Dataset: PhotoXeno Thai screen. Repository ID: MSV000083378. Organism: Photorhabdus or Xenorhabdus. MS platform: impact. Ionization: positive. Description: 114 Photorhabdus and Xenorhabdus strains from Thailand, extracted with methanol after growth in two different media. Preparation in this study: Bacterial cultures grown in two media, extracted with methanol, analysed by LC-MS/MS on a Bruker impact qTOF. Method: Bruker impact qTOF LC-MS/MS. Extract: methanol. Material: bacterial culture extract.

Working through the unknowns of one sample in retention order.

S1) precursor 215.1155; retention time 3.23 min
- dominant (over 70%): 167.118 [C9H15N2O+ (C2HNa lost)]
- major (30 to 70%): 104.052
- minor (10 to 30%): 98.058	137.071 [C7H9N2O+ (C4H7Na lost)]	138.078	191.086	192.096
- trace (up to 10%): 109.075 [C6H9N2+ (C5H7NaO lost)]	125.107 [C7H13N2+ (C4H3NaO lost)]	190.081
Result: Ion formula probably C11H16N2NaO+. This ion alone may not settle the call.

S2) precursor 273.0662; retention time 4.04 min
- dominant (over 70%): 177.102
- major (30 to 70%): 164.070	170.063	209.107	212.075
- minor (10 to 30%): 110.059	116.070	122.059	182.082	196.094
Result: Fragments with one fitting formula: 116.070 C5H10NO2+. Ranked ion formulas (unconfirmed): C14H13N2O2S+, score 0.29. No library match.

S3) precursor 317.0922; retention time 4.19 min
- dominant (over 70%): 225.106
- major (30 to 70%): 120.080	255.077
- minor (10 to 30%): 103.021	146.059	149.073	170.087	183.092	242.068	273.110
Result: Ranked ion formulas (unconfirmed): C16H17N2O3S+, score 0.48. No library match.

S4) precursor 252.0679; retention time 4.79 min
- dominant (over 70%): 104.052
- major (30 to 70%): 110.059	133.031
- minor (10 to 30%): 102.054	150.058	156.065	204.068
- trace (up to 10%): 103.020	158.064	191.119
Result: Ranked ion formulas (unconfirmed): C12H14NO3S+, score 0.86; C9H18NO3S2+, score 0.14. If right, neutral C12H13NO3S, [M+H]+. If C12H14NO3S+: assigned ions: 156.065 C7H10NO3+, 133.031 C5H9O2S+, 110.059 C6H8NO+, 104.052 C4H10NS+, 103.020 C4H7OS+, 102.054 C4H8NO2+. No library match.

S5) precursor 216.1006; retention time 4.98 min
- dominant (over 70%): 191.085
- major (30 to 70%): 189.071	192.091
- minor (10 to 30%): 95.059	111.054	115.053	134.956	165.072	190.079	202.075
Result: No formula scored well. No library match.

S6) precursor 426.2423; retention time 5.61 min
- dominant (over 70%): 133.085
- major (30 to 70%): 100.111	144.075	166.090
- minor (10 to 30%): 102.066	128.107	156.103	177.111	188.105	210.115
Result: Fragments with one fitting formula: 100.111 C6H14N+. No formula scored well. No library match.

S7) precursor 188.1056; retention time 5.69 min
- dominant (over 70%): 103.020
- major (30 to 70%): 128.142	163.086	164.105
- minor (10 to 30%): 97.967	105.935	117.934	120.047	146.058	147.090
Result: Neutral losses: C3H6 to 146.058. No formula scored well. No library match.

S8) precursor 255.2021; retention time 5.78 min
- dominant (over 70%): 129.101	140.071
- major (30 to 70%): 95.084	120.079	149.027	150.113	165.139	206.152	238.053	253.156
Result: No formula scored well. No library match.

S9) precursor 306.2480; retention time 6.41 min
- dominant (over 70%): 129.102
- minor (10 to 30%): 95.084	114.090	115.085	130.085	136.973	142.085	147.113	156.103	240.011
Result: Fragments with one fitting formula: 115.085 C5H11N2O+. No formula scored well. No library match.

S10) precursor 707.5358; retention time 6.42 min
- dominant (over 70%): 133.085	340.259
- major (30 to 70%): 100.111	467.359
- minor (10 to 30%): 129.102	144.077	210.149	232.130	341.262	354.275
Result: Fragments with one fitting formula: 100.111 C6H14N+. No formula scored well. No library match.

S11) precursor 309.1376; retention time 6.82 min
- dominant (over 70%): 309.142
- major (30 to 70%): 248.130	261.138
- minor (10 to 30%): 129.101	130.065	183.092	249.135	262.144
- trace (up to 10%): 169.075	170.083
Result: No formula scored well. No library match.

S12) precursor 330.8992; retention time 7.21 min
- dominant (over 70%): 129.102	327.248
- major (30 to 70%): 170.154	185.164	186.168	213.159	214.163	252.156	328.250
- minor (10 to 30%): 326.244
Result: No formula scored well. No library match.

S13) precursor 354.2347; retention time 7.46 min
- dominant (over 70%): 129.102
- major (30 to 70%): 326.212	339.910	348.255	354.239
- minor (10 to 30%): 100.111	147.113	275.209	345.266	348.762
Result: Fragments with one fitting formula: 100.111 C6H14N+. No formula scored well. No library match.

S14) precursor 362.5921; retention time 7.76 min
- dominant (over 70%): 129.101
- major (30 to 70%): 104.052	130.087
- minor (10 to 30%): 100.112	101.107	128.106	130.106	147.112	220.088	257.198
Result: Fragments with one fitting formula: 101.107 C5H13N2+, 100.112 C6H14N+. No formula scored well. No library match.

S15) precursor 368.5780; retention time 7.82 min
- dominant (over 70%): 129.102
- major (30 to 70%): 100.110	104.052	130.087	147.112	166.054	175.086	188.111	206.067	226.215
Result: Fragments with one fitting formula: 100.110 C6H14N+. No formula scored well. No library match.

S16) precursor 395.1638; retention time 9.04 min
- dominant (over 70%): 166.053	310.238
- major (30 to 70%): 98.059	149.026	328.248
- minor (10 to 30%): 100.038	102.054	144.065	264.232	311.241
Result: Ion formula probably C18H28NaO8+. This scan alone may not settle the call. Some main peaks are unassigned, so the spectrum may be mixed.

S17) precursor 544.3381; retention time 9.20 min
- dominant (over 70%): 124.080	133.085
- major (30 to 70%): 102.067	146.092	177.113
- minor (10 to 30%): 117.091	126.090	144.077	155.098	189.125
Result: No formula scored well. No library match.

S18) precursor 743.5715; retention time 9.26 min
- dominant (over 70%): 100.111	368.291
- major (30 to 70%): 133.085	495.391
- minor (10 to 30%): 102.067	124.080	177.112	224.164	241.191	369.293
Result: Fragments with one fitting formula: 100.111 C6H14N+. Ranked ion formulas (unconfirmed): C41H79N2O9+, score 0.09. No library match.

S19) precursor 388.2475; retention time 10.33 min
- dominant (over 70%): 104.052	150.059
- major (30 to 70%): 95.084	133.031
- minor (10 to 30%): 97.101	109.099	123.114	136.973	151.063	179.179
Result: Ranked ion formulas (unconfirmed): C20H38NO4S+, score 0.51. If right, neutral C20H37NO4S, [M+H]+. If C20H38NO4S+: peaks explained: 179.179 C13H23+, 150.059 C5H12NO2S+, 133.031 C5H9O2S+, 123.114 C9H15+, 109.099 C8H13+, 104.052 C4H10NS+, 97.101 C7H13+, 95.084 C7H11+. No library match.
